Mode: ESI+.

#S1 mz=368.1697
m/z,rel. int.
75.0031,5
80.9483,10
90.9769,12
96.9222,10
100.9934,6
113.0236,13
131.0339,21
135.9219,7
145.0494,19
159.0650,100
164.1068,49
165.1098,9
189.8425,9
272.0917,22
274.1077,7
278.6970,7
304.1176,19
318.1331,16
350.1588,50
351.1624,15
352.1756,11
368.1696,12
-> Likely formula C18H25NO7 ([M+H]+, ion C18H26NO7+). Estimated probability 0.84. Observed at 135 s.
Peak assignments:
113.0236 C5H5O3+
131.0339 C5H7O4+
145.0494 C6H9O4+
159.0650 C7H11O4+
164.1068 C10H14NO+
272.0917 C15H14NO4+ loss of C3H12O3
274.1077 C15H16NO4+ loss of C3H10O3
304.1176 C16H18NO5+ loss of C2H8O2
318.1331 C17H20NO5+ loss of CH6O2
368.1696 precursor

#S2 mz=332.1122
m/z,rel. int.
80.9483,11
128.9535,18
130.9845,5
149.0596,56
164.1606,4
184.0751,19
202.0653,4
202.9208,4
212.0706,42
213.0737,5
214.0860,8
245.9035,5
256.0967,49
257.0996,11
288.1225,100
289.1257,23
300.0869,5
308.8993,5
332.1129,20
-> Likely formula C17H17NO6 ([M+H]+, ion C17H18NO6+). Estimated probability 0.73. Observed at 137 s.
Peak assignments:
149.0596 C9H9O2+
184.0751 C12H10NO+
202.0653 C15H8N+
212.0706 C13H10NO2+
214.0860 C13H12NO2+
256.0967 C15H14NO3+ loss of C2H4O3
288.1225 C16H18NO4+ loss of CO2
300.0869 C16H14NO5+ loss of CH4O
332.1129 precursor
Possible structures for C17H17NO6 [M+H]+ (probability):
COC(=O)Oc1c(C)nc(C)c(OC(=O)OC)c1-c1ccccc1: 0.16
something else: 0.84

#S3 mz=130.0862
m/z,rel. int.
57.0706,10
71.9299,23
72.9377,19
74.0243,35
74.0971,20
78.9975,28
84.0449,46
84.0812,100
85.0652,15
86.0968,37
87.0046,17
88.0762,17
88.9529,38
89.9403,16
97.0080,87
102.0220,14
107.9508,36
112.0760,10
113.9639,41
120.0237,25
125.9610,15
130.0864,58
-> Likely formula C6H11NO2 ([M+H]+, ion C6H12NO2+). Observed at 144 s.

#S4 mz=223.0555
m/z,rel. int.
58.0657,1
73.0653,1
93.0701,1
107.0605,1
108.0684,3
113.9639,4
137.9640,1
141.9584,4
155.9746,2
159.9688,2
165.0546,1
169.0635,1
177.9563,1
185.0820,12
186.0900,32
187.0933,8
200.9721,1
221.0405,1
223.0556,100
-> Tentative composition C10H10ClN4+. The selected precursor is its M+2 isotope peak. Estimated probability 0.72. Observed at 166 s.

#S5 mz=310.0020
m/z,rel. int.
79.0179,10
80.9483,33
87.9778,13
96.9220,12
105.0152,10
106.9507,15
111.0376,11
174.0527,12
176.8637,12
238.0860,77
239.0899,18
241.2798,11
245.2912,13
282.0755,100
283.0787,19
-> Composition C10H10ClN3NaO3S+; not identified further. This ion alone may not settle the call. Observed at 167 s.

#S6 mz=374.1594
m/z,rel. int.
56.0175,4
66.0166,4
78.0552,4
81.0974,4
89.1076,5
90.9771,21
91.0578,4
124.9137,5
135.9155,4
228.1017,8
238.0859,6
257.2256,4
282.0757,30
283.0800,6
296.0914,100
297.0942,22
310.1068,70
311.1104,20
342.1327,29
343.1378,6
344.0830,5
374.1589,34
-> Likely formula C20H23NO6 ([M+H]+, ion C20H24NO6+). This scan alone may not settle the call. Estimated probability 0.82. Observed at 171 s.
Peak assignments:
78.0552 C2H8NO2+
228.1017 C14H14NO2+
238.0859 C15H12NO2+
296.0914 C17H14NO4+ loss of C3H10O2
310.1068 C18H16NO4+ loss of C2H8O2
374.1589 precursor

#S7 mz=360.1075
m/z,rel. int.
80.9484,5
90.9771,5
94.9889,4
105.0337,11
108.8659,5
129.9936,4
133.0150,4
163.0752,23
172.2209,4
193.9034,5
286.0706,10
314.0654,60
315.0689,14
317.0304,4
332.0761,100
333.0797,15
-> Likely formula C18H17NO7 ([M+H]+, ion C18H18NO7+). Estimated probability 0.76. Observed at 200 s.
Peak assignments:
105.0337 C7H5O+
163.0752 C10H11O2+
286.0706 C15H12NO5+ loss of C3H6O2
314.0654 C16H12NO6+ loss of C2H6O
332.0761 C16H14NO7+ loss of C2H4

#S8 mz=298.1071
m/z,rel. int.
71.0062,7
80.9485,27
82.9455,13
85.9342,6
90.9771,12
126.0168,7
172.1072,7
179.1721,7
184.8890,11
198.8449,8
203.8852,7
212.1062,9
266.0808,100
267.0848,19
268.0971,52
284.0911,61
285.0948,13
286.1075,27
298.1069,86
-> Likely formula C17H15NO4 ([M+H]+, ion C17H16NO4+). Estimated probability 0.85. Observed at 256 s.
Peak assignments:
266.0808 C16H12NO3+ loss of CH4O
268.0971 C16H14NO3+ loss of CH2O
284.0911 C16H14NO4+ loss of CH2
298.1069 precursor

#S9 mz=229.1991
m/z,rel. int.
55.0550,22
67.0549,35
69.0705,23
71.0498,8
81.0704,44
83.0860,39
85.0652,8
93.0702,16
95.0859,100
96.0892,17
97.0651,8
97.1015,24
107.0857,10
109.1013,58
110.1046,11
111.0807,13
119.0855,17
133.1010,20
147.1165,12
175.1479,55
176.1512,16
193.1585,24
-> Composition C13H26NO2+; not identified further. Likely class: Fatty Acyls. The selected precursor is its M+1 isotope peak. Estimated probability 0.98. Observed at 273 s.

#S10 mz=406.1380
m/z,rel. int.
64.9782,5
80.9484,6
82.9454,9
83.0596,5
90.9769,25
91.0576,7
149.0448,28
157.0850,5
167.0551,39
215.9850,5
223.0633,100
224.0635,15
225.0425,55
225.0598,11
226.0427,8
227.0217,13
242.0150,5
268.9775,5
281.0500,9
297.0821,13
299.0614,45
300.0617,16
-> Reads as siloxane background ion. Estimated probability 0.95. Observed at 343 s.

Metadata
Mass spectrometer: Q Exactive
Study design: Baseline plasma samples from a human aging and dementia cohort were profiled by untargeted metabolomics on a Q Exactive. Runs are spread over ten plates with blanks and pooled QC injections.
Run details: run type: pooled QC
Data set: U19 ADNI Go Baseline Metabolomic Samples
